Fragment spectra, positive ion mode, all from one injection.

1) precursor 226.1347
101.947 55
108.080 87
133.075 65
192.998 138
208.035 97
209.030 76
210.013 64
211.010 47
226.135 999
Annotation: Ion formula probably C14H16N3+. It comes off at 5.6 min.

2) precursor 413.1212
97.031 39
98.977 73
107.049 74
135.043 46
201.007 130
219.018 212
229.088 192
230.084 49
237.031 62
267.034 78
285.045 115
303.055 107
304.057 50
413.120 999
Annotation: Composition C20H22NaO8+; not identified further. Another ion of the same compound would help confirm this. It comes off at 4.2 min.

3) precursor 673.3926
185.043 100 C8H9O5+
186.047 9
467.351 46
468.347 17
511.341 74
512.341 34
602.025 9
670.383 12
671.289 10
671.389 15
673.392 999
Annotation: [M+Na]+ of C36H58O10; probably Arjunglucoside II, CC1(C)CCC2(C(=O)OC3OC(CO)C(O)C(O)C3O)CCC3(C)C(=CCC4C5(C)CC(O)C(O)C(C)(CO)C5CCC43C)C2C1 or a near isomer. Class: Prenol lipids. This scan alone may not settle the call. It comes off at 4.8 min.
Possible structures for C36H58O10 [M+Na]+ (probability): 20% Rosamultin, CC1CCC2(C(=O)OC3OC(CO)C(O)C(O)C3O)CCC3(C)C(=CCC4C5(C)CC(O)C(O)C(C)(C)C5CCC43C)C2C1(C)O; 8% Arjunglucoside II, CC1(C)CCC2(C(=O)OC3OC(CO)C(O)C(O)C3O)CCC3(C)C(=CCC4C5(C)CC(O)C(O)C(C)(CO)C5CCC43C)C2C1; 7% Pedunculoside, CC1CCC2(C(=O)OC3OC(CO)C(O)C(O)C3O)CCC3(C)C(=CCC4C5(C)CCC(O)C(C)(CO)C5CCC43C)C2C1(C)O; 6% CC1C(CO)CCC2(C(=O)OC3OC(CO)C(O)C(O)C3O)CCC3(C)C(=CCC4C5(C)CC(O)C(O)C(C)(C)C5CCC43C)C12; 6% CC1(C)CCC2(C(=O)OC3OC(CO)C(O)C(O)C3O)CCC3(C)C(=CCC4C5(C)CC(O)C(O)C(C)(C)C5CCC43C)C2C1O; 53% not listed

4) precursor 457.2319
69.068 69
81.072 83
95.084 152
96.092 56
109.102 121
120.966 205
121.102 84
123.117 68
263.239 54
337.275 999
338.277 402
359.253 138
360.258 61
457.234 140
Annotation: Ion formula probably C21H39NaO7P+. May be an in-source fragment. Much of the strong signal is not assigned to this ion. It comes off at 7.1 min.

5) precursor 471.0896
137.024 120 C7H5O3+
138.029 64
287.058 61
309.037 999 C15H10NaO6+
310.042 213
311.042 51
324.103 41
327.050 99 C17H11O7+
328.044 38
471.093 218 C21H20NaO11+ precursor
Annotation: Tentatively Maritimetin-6-O-glucoside, O=C1C(=Cc2ccc(O)c(O)c2)Oc2c1ccc(OC1OC(CO)C(O)C(O)C1O)c2O or a related isomer (C21H20O11, [M+Na]+). It comes off at 3.3 min.
Possible structures for C21H20O11 [M+Na]+ (probability): 10% Maritimetin-6-O-glucoside, O=C1C(=Cc2ccc(O)c(O)c2)Oc2c1ccc(OC1OC(CO)C(O)C(O)C1O)c2O; 90% not listed

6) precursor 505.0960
300.003 29
303.046 64 C13H12NaO7+
325.031 999 C15H10NaO7+
326.036 190
343.044 189
487.083 287 C21H20NaO12+ (H2O lost)
488.087 82
505.093 241 C21H22NaO13+ precursor
Annotation: Likely formula C21H22O13 ([M+Na]+, ion C21H22NaO13+). It comes off at 3.1 min.

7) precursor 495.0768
113.023 36
141.020 30
153.019 38
319.045 999 C15H11O8+
320.047 127
331.082 199 C17H15O7+
332.090 31
Annotation: Tentatively Myricetin 3-glucuronide, O=C(O)C1OC(Oc2c(-c3cc(O)c(O)c(O)c3)oc3cc(O)cc(O)c3c2=O)C(O)C(O)C1O or a related isomer (C21H18O14, [M+H]+). Class: Flavonoids. It comes off at 3.7 min.
Possible structures for C21H18O14 [M+H]+ (probability): 14% Myricetin 3-glucuronide, O=C(O)C1OC(Oc2c(-c3cc(O)c(O)c(O)c3)oc3cc(O)cc(O)c3c2=O)C(O)C(O)C1O; 86% not listed

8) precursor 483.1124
127.039 67 C6H7O3+
139.040 47 C7H7O3+
149.022 37
153.018 999 C7H5O4+
154.023 147
177.018 69 C9H5O4+
195.029 502 C9H7O5+
196.031 67
219.029 80 C11H7O5+
303.051 152 C15H11O7+
321.059 103 C15H13O8+
325.033 37
Annotation: Tentatively O=C1c2c(O)cc(O)cc2OC(c2cc(O)c(O)c(OC3OC(CO)C(O)C(O)C3O)c2)C1O or a related isomer (C21H22O13, [M+H]+). Class: Flavonoids. It comes off at 2.9 min.

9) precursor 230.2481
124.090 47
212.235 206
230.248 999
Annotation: Composition C14H32NO+; not identified further. This scan alone may not settle the call. It comes off at 5.8 min.

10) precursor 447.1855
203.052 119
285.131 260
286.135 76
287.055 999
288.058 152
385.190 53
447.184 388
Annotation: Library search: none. Ranked ion formulas (unconfirmed): C25H27N4O2S+, score 0.46. Neutral losses: C6H10O5 to 285.131. It comes off at 3.6 min.

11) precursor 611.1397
287.061 26
303.049 999 C15H11O7+
304.057 150 C15H12O7+•
611.138 27 C30H27O14+ precursor
Annotation: Tentatively Delphinidin-3-O-(6-p-coumaroyl)glucoside, O=C(C=Cc1ccc(O)cc1)OCC1OC(Oc2cc3c(O)cc(O)cc3[o+]c2-c2cc(O)c(O)c(O)c2)C(O)C(O)C1O or a related isomer (C30H27O14, [M]+). Class: Flavonoids. It comes off at 4.0 min.
Possible structures for C30H27O14 [M]+ (probability): 10% Delphinidin-3-O-(6-p-coumaroyl)glucoside, O=C(C=Cc1ccc(O)cc1)OCC1OC(Oc2cc3c(O)cc(O)cc3[o+]c2-c2cc(O)c(O)c(O)c2)C(O)C(O)C1O; 90% not listed

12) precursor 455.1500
107.049 900 C7H7O+
199.075 192 C13H11O2+
215.070 117 C13H11O3+
232.070 232
239.070 275 C15H11O3+
251.070 346 C16H11O3+
252.077 122 C16H12O3+•
255.067 158
267.065 956 C16H11O4+
268.068 116
343.095 120 C22H15O4+
349.106 289 C21H17O5+
361.108 999 C22H17O5+ (C6H6O lost)
362.111 294
Annotation: Likely formula C28H22O6 ([M+H]+, ion C28H23O6+). It comes off at 4.3 min.
Possible structures for C28H22O6 [M+H]+ (probability): 12% Ampelopsin F, Oc1ccc(C2c3c(O)cc(O)cc3C3c4c(O)cc(O)cc4C2C3c2ccc(O)cc2)cc1; 7% Oc1ccc(CC2=C(c3cc(O)cc(O)c3)C(c3ccc(O)cc3)c3c(O)cc(O)cc32)cc1; 4% Pallidol, Oc1ccc(C2c3c(O)cc(O)cc3C3C(c4ccc(O)cc4)c4c(O)cc(O)cc4C23)cc1; 3% Ampelopsin D, Oc1ccc(C=C2c3cc(O)cc(O)c3C(c3cc(O)cc(O)c3)C2c2ccc(O)cc2)cc1; 74% not listed

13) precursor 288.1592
86.097 62 C5H12N+ from *N1CCCCC1
135.044 999 C8H7O2+ methylenedioxybenzyl or methoxybenzoyl
136.045 127
138.091 187 C8H12NO+ from *C=CC(=O)N1CCCCC1
153.112 36
176.892 46
288.161 186 C17H22NO3+ precursor
Annotation: Likely Piperanine, O=C(C=CCCc1ccc2c(c1)OCO2)N1CCCCC1 (C17H21NO3, [M+H]+). Class: Benzodioxoles. It comes off at 6.0 min.
Possible structures for C17H21NO3 [M+H]+ (probability): 84% Piperanine, O=C(C=CCCc1ccc2c(c1)OCO2)N1CCCCC1; 16% not listed

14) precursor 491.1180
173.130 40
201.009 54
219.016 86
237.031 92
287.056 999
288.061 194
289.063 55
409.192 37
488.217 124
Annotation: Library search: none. Ranked ion formulas (unconfirmed): C17H24N4O11P+, score 0.20. It comes off at 3.8 min.

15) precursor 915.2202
287.055 999 C15H11O6+
288.058 187
289.062 37
449.108 578 C21H21O11+
450.111 154
451.112 31
471.089 43
Annotation: Ion formula probably C42H43O23+. Another ion of the same compound would help confirm this. It comes off at 3.3 min.

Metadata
Source given for the study: food metagenome
Mass spectrometer: maXis
Extract: ethanol
Material: food and beverage
Method: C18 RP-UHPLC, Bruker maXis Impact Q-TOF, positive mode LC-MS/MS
Project: Global Foodomics dataset 3500
MassIVE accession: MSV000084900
